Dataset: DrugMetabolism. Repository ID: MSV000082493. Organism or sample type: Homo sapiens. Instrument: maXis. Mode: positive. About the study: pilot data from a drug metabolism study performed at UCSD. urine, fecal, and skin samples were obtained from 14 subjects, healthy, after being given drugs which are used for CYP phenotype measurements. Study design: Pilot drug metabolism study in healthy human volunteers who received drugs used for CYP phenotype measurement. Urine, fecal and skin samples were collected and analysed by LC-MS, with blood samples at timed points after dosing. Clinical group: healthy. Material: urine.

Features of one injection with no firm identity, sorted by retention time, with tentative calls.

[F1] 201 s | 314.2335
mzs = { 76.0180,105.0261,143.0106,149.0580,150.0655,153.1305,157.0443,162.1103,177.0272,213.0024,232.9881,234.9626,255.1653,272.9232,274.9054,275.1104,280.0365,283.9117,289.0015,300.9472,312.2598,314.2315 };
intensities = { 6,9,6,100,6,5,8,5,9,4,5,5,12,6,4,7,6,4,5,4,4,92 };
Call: Best ion formula, uncertain: C17H32NO4+. Class: Fatty Acyls. A better scan would help confirm this. (p = 0.89).
Peak formulas, by exact mass: 314.2315 = C17H32NO4+ (precursor); 162.1103 = C7H16NO3+ (loss of C10H16O); 149.0580 = C9H9O2+ (loss of C8H23NO2)

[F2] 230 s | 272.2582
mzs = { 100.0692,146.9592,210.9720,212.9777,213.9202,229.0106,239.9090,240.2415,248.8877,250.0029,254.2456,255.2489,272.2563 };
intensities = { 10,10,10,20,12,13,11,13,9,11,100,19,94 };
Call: Best ion formula, uncertain: C16H34NO2+.

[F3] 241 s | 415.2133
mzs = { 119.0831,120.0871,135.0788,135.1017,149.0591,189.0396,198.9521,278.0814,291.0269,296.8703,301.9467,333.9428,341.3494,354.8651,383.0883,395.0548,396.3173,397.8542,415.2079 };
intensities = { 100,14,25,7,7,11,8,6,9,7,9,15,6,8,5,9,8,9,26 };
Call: The ion is C24H31O6+. A better scan would help confirm this. Much of the strong signal is not assigned to this ion.

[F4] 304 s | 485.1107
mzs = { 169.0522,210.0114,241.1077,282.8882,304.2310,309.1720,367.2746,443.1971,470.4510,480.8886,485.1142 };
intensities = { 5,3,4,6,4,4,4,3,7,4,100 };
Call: Best ion formula, uncertain: C23H21F3N2NaO3S+. Another ion of the same compound would help confirm this.

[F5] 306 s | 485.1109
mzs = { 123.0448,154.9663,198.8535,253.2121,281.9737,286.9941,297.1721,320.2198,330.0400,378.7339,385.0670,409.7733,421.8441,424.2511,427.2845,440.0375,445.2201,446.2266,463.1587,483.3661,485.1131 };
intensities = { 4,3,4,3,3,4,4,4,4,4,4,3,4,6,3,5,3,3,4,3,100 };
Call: Best ion formula, uncertain: C23H21F3N2NaO3S+. Another ion of the same compound would help confirm this.

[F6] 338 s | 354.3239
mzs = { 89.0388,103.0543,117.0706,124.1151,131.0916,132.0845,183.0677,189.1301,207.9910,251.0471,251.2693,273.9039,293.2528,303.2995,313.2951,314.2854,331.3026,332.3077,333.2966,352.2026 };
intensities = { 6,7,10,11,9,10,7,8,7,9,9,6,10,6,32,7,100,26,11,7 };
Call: Low-mass fragments fit 103.0543 C8H7+, 89.0388 C7H5+.

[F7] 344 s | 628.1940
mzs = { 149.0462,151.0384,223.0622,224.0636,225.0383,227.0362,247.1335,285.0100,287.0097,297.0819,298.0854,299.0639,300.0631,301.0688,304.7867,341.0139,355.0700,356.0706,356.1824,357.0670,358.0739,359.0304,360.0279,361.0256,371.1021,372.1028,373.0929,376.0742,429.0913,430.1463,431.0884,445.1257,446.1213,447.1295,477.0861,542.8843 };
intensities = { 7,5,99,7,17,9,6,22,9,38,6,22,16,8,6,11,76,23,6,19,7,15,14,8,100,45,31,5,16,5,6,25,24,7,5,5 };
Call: Likely siloxane background ion. (p = 0.95)

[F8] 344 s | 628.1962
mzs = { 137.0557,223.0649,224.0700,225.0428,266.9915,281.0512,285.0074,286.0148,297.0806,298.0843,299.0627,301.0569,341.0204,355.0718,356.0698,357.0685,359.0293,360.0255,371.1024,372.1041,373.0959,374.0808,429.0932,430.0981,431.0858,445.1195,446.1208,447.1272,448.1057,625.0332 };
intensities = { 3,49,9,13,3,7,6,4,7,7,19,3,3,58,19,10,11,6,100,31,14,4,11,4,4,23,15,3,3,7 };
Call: Likely siloxane background ion. (p = 0.95)

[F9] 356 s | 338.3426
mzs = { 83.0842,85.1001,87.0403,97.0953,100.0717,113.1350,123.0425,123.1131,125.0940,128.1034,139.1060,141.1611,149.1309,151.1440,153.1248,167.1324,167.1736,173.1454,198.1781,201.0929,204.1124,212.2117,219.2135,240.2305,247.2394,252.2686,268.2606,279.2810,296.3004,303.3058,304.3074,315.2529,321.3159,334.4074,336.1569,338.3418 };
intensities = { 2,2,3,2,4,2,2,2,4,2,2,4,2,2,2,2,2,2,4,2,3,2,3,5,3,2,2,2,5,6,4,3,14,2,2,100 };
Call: Best ion formula, uncertain: C22H44NO+.

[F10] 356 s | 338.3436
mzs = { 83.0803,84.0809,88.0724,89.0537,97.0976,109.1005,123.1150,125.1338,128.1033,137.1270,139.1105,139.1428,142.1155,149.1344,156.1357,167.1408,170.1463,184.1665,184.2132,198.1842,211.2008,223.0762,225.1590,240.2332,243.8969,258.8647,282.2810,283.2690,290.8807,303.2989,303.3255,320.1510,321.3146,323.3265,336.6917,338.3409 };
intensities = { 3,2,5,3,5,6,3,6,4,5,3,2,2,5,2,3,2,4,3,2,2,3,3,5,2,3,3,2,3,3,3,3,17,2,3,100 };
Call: A weak lead: FA 22:1 amide, C22H43NO, [M+H]+.

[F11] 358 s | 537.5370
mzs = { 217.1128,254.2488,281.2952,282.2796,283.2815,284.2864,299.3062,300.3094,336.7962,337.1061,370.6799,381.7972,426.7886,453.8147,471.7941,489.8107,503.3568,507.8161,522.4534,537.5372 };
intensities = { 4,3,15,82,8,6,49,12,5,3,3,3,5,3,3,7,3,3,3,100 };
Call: [M+H]+ of C34H68N2O2; a weak lead is N-[2-(hexadecanoylamino)ethyl]hexadecanamide, CCCCCCCCCCCCCCCC(=O)NCCNC(=O)CCCCCCCCCCCCCCC or something close to it. Class: Fatty Acyls. A better scan would help confirm this. (p = 0.62).
Peak formulas, by exact mass: 537.5372 = C34H69N2O2+ (precursor); 299.3062 = C18H39N2O+; 282.2796 = C18H36NO+; 281.2952 = C18H37N2+
Structure candidates for C34H68N2O2 [M+H]+, most likely first: N-[2-(hexadecanoylamino)ethyl]hexadecanamide, CCCCCCCCCCCCCCCC(=O)NCCNC(=O)CCCCCCCCCCCCCCC (0.62); not listed (0.38)

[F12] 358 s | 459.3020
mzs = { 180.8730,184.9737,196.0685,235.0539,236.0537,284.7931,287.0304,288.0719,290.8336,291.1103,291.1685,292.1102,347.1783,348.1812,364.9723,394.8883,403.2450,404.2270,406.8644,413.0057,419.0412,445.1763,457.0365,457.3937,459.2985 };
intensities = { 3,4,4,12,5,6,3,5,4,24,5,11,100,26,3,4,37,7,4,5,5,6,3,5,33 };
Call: Likely formula C28H43O3P ([M+H]+, ion C28H44O3P+). Class: Benzene and substituted derivatives. A better scan would help confirm this. (p = 0.89).
Peak formulas, by exact mass: 459.2985 = C28H44O3P+ (precursor); 347.1783 = C20H28O3P+ (loss of C8H16); 291.1103 = C16H20O3P+ (loss of C12H24)
Structure candidates for C28H43O3P [M+H]+, most likely first: bis(2,4-ditert-butylphenyl) hydrogen phosphite, CC(C)(C)c1ccc(OP(O)Oc2ccc(C(C)(C)C)cc2C(C)(C)C)c(C(C)(C)C)c1 (0.48); bis(2,6-ditert-butylphenyl) hydrogen phosphite, CC(C)(C)c1cccc(C(C)(C)C)c1OP(O)Oc1c(C(C)(C)C)cccc1C(C)(C)C (0.03); not listed (0.49)

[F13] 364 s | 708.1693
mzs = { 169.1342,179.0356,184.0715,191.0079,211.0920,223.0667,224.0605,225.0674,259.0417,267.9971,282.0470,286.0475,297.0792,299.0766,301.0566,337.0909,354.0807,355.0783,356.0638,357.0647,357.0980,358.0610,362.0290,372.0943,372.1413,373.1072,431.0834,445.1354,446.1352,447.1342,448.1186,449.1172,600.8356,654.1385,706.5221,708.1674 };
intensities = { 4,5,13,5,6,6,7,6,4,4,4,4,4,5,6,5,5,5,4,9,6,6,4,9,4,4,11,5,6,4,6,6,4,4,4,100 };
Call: Mass differences fit 3 H2O to 654.1385. Low-mass fragments fit 169.1342 C9H17N2O+.

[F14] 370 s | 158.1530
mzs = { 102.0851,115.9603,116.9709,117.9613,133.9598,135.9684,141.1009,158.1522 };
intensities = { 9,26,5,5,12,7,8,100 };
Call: Best ion formula, uncertain: C9H20NO+. A better scan would help confirm this.

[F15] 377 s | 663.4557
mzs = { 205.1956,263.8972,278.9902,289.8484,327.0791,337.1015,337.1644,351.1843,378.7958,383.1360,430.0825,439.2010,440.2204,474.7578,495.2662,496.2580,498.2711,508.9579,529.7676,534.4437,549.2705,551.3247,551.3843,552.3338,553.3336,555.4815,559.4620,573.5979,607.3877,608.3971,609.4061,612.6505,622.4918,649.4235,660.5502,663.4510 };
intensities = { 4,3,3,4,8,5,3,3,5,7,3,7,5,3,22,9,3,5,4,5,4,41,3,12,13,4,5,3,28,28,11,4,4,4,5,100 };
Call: [M+H]+ of C42H63O4P; a weak lead is Tris(2,4-di-tert-butylphenyl)phosphate, CC(C)(C)c1ccc(OP(=O)(Oc2ccc(C(C)(C)C)cc2C(C)(C)C)Oc2ccc(C(C)(C)C)cc2C(C)(C)C)c(C(C)(C)C)c1 or something close to it. (p = 0.56).
Peak formulas, by exact mass: 663.4510 = C42H64O4P+ (precursor); 609.4061 = C38H58O4P+ (loss of C4H6); 607.3877 = C38H56O4P+ (loss of C4H8); 551.3247 = C34H48O4P+ (loss of C8H16); 495.2662 = C30H40O4P+ (loss of C12H24); 439.2010 = C26H32O4P+; 383.1360 = C22H24O4P+; 205.1956 = C15H25+
Structure candidates for C42H63O4P [M+H]+, most likely first: Tris(2,4-di-tert-butylphenyl)phosphate, CC(C)(C)c1ccc(OP(=O)(Oc2ccc(C(C)(C)C)cc2C(C)(C)C)Oc2ccc(C(C)(C)C)cc2C(C)(C)C)c(C(C)(C)C)c1 (0.45); tris(2,6-ditert-butylphenyl) phosphate, CC(C)(C)c1cccc(C(C)(C)C)c1OP(=O)(Oc1c(C(C)(C)C)cccc1C(C)(C)C)Oc1c(C(C)(C)C)cccc1C(C)(C)C (0.04); not listed (0.51)

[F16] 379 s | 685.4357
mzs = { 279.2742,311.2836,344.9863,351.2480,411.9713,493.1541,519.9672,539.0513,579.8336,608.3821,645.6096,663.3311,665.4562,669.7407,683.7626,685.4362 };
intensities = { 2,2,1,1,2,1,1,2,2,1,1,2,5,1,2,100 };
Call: The ion is C42H63NaO4P+. Another ion of the same compound would help confirm this.
